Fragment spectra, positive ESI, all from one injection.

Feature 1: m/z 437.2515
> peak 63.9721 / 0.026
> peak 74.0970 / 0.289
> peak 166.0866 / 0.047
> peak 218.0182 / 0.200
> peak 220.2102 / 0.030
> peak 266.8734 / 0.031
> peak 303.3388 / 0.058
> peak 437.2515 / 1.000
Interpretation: Tentative composition C22H38NaO7+. Another ion of the same compound would help confirm this. RT = 4.1 min

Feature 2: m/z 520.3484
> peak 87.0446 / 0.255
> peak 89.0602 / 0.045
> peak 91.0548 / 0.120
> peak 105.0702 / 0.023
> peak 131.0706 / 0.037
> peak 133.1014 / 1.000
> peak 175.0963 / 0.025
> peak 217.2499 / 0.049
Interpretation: Tentative composition C26H50NO9+. RT = 4.1 min.
Assigned peaks: 133.1014 = C10H13+ | 91.0548 = C7H7+ | 89.0602 = C4H9O2+ | 87.0446 = C4H7O2+

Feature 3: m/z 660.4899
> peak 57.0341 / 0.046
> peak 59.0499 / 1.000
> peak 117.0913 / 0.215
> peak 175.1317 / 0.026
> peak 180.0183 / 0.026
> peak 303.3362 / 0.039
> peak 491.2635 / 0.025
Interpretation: Tentative composition C32H70NO12+. RT = 4.1 min.
Assigned peaks: 117.0913 = C6H13O2+ | 59.0499 = C3H7O+ | 57.0341 = C3H5O+
Chance of each structure for C32H66O12 [M+NH4]+: CC(O)COC(C)COC(C)COC(C)COC(C)COC(C)COC(C)COC(C)COC(C)COC(C)COCCO (in silico) (10%) | CCOCC(O)COC(C)COC(C)COC(C)COC(C)COC(C)COC(C)COC(C)COC(C)COC(C)CO (8%) | CC(CO)OCC(C)OCC(C)OCC(C)OCC(C)OCC(C)OCC(C)OCC(C)OCC(C)OCC(C)OCCO (in silico) (4%) | other (78%)

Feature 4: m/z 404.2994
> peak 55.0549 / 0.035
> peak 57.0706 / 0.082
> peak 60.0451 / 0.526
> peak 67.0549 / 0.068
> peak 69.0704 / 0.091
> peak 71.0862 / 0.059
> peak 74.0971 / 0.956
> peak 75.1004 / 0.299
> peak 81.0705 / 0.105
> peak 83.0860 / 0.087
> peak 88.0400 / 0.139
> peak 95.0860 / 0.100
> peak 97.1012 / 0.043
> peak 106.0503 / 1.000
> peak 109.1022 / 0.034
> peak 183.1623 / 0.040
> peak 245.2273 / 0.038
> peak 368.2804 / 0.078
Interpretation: C21H42NO6+; most likely C21H41NO6 as [M+H]+. No structure assigned. Class: Carboxylic acids and derivatives. A better scan would help confirm this. RT = 4.2 min.
Assigned peaks: 368.2804 = C21H38NO4+ loss of 2 H2O | 106.0503 = C3H8NO3+ | 97.1012 = C7H13+ | 95.0860 = C7H11+ | 88.0400 = C3H6NO2+ | 83.0860 = C6H11+ | 81.0705 = C6H9+ | 74.0971 = C4H12N+ | 71.0862 = C5H11+ | 69.0704 = C5H9+ | 67.0549 = C5H7+ | 60.0451 = C2H6NO+ | 57.0706 = C4H9+
Chance of each structure for C21H41NO6 [M+H]+: 2-(9,10-dihydroxyoctadecanoylamino)-3-hydroxypropanoic acid, CCCCCCCCC(O)C(O)CCCCCCCC(=O)NC(CO)C(=O)O (43%) | other (57%)

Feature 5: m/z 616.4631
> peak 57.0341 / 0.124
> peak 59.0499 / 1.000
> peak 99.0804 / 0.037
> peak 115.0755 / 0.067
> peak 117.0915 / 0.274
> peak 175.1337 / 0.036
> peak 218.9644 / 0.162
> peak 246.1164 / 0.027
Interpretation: Likely PPG (10), CC(O)COC(C)COC(C)COC(C)COC(C)COC(C)COC(C)COC(C)COC(C)COC(C)CO (C30H62O11, [M+NH4]+). Class: Organooxygen compounds. RT = 4.2 min.
Assigned peaks: 117.0915 = C6H13O2+ | 115.0755 = C6H11O2+ | 59.0499 = C3H7O+ | 57.0341 = C3H5O+
Chance of each structure for C30H62O11 [M+NH4]+: PPG (10), CC(O)COC(C)COC(C)COC(C)COC(C)COC(C)COC(C)COC(C)COC(C)COC(C)CO (81%) | CC(O)COC(C)COC(C)COC(C)COC(C)COCC(C)OCC(C)OCC(C)OCC(C)OCC(C)O (6%) | other (13%)

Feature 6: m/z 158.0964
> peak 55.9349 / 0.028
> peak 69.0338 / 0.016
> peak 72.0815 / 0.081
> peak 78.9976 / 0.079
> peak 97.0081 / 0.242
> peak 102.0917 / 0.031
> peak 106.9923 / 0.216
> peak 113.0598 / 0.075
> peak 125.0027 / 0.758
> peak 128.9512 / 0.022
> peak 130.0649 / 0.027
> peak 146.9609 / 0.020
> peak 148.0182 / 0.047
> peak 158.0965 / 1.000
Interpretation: Tentative composition C11H12N+. May be an in-source fragment. Some main peaks are unassigned, so the spectrum may be mixed. RT = 4.2 min

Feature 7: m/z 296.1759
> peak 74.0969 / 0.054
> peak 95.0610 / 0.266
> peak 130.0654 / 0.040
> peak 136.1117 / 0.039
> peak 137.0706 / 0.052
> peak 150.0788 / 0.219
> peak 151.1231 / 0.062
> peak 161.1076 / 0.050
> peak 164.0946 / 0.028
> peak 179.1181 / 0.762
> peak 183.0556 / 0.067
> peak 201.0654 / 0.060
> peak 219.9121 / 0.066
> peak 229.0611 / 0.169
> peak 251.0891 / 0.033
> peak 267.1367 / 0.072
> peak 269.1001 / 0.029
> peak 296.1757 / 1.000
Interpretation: C18H22N3O+; most likely C18H21N3O as [M+H]+. No structure assigned. RT = 4.2 min.
Assigned peaks: 296.1757 = precursor | 183.0556 = C11H7N2O+ | 179.1181 = C10H15N2O+ | 161.1076 = C10H13N2+ | 151.1231 = C9H15N2+ | 150.0788 = C8H10N2O+• | 137.0706 = C7H9N2O+ | 136.1117 = C9H14N+ | 130.0654 = C9H8N+ | 95.0610 = C5H7N2+ | 74.0969 = C4H12N+
Chance of each structure for C18H21N3O [M+H]+: CCC(C)c1nc(C)c(Cc2c[nH]c3ccccc23)[nH]c1=O (in silico) (13%) | other (87%)

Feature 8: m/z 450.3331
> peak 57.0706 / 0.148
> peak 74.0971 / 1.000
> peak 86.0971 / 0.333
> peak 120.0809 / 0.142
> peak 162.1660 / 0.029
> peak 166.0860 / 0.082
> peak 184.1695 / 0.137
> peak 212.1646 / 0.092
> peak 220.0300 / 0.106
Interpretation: Small ions: 120.0809 C8H10N+, 86.0971 C5H12N+. No formula scored well. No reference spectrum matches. RT = 4.2 min

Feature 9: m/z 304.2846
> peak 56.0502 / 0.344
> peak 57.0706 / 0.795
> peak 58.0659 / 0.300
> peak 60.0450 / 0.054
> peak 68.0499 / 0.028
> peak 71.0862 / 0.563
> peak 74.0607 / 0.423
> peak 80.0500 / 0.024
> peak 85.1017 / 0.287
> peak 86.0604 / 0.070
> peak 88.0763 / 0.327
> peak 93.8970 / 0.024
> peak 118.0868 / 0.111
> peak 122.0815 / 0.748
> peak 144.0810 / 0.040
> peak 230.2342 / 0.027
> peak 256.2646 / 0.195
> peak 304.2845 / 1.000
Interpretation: C17H38NO3+; most likely C17H37NO3 as [M+H]+. No structure assigned. Class: Organonitrogen compounds. RT = 4.2 min.
Assigned peaks: 304.2845 = precursor | 256.2646 = C16H34NO+ loss of CH4O2 | 122.0815 = C4H12NO3+ | 118.0868 = C5H12NO2+ | 88.0763 = C4H10NO+ | 86.0604 = C4H8NO+ | 85.1017 = C6H13+ | 74.0607 = C3H8NO+ | 71.0862 = C5H11+ | 60.0450 = C2H6NO+ | 58.0659 = C3H8N+ | 57.0706 = C4H9+ | 56.0502 = C3H6N+
Chance of each structure for C17H37NO3 [M+H]+: N,N-bis(2-hydroxyethyl)tridecan-1-amine oxide, CCCCCCCCCCCCC[N+]([O-])(CCO)CCO (49%) | other (51%)

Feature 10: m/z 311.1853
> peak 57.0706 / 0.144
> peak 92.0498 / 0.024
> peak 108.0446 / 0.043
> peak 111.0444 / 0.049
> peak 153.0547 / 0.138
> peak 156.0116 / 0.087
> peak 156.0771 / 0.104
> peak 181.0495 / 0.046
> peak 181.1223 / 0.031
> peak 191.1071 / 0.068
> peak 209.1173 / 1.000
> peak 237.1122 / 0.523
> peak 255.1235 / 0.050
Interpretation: C17H27O5+; most likely C17H26O5 as [M+H]+. No structure assigned. RT = 4.3 min.
Assigned peaks: 255.1235 = C13H19O5+ loss of C4H8 | 237.1122 = C13H17O4+ loss of C4H10O | 209.1173 = C12H17O3+ | 191.1071 = C12H15O2+ | 181.0495 = C9H9O4+ | 153.0547 = C8H9O3+ | 111.0444 = C6H7O2+ | 57.0706 = C4H9+

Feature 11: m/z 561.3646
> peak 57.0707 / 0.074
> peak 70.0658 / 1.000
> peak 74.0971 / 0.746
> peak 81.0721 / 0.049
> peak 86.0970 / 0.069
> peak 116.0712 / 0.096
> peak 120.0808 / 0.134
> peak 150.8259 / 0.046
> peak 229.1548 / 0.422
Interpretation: Small ions: 120.0808 C8H10N+, 116.0712 C5H10NO2+, 86.0970 C5H12N+. No formula scored well. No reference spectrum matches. RT = 4.4 min

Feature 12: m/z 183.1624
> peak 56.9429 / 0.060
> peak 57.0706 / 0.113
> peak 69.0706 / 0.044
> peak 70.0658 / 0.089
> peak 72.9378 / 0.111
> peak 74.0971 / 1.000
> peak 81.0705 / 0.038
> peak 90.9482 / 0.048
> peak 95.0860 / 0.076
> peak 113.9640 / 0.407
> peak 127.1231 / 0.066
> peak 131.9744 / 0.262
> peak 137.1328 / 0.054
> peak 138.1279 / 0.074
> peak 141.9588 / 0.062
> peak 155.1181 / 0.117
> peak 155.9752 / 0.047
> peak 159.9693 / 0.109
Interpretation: Small ions: 138.1279 C9H16N+, 137.1328 C10H17+, 127.1231 C7H15N2+. No formula scored well. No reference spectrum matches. RT = 4.4 min

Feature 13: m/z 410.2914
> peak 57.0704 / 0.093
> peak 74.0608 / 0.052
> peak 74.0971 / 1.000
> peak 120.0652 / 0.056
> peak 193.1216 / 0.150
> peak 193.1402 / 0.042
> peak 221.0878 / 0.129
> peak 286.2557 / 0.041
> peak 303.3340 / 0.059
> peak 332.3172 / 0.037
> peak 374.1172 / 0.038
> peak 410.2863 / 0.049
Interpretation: A weak lead: FA 19:2 amide of aspartic acid, C23H39NO5, [M+H]+. A better scan would help confirm this. RT = 4.5 min.
Assigned peaks: 410.2863 = precursor | 120.0652 = C4H10NO3+ | 74.0971 = C4H12N+ | 74.0608 = C3H8NO+ | 57.0704 = C4H9+

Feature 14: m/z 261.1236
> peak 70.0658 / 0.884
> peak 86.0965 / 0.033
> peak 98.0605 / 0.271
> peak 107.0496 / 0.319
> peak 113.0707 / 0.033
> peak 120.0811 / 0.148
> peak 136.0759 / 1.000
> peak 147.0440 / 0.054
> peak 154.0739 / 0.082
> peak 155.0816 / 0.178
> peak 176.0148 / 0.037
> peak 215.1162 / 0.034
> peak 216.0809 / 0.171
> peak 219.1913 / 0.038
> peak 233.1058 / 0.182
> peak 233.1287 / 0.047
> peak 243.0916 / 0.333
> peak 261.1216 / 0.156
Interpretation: Likely cyclo(tyrosyl-prolyl), O=C1NC(Cc2ccc(O)cc2)C(=O)N2CCCC12 or a close isomer (C14H16N2O3, [M+H]+). Class: Carboxylic acids and derivatives. RT = 4.5 min.
Assigned peaks: 261.1216 = precursor | 233.1287 = C13H17N2O2+ loss of CO | 233.1058 = C13H15NO3+• | 155.0816 = C7H11N2O2+ | 147.0440 = C9H7O2+ | 136.0759 = C8H10NO+ | 120.0811 = C8H10N+ | 107.0496 = C7H7O+ | 98.0605 = C5H8NO+ | 70.0658 = C4H8N+
Chance of each structure for C14H16N2O3 [M+H]+: cyclo(tyrosyl-prolyl), O=C1NC(Cc2ccc(O)cc2)C(=O)N2CCCC12 (78%) | O=C1NC2CCCN(C2=O)C1Cc1ccc(O)cc1 (4%) | other (18%)

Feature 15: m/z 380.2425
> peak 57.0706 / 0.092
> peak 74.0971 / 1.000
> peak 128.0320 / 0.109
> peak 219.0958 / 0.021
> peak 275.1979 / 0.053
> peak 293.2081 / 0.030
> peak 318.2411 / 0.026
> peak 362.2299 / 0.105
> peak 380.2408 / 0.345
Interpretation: C19H35NNaO5+; most likely C19H35NO5 as [M+Na]+. No structure assigned. RT = 4.5 min.
Assigned peaks: 380.2408 = precursor | 362.2299 = C19H33NNaO4+ loss of H2O | 275.1979 = C16H28NaO2+ | 128.0320 = C3H7NNaO3+ | 74.0971 = C4H12N+ | 57.0706 = C4H9+
Chance of each structure for C19H35NO5 [M+Na]+: CCCCCCCCCCCCCC(=O)CC(=O)NC(CO)C(=O)O (in silico) (9%) | CCCCCCCC(=O)CCCCCCCC(=O)NC(CO)C(=O)O (in silico) (5%) | N-(2,3-dihydroxypropanoyl)-N-octanoyloctanamide, CCCCCCCC(=O)N(C(=O)CCCCCCC)C(=O)C(O)CO (3%) | other (83%)

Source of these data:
Species: Bacillus subtilis
Treatment: sulfadimethoxine
Dataset: ChemProp2-Xenobiotic Metabolism
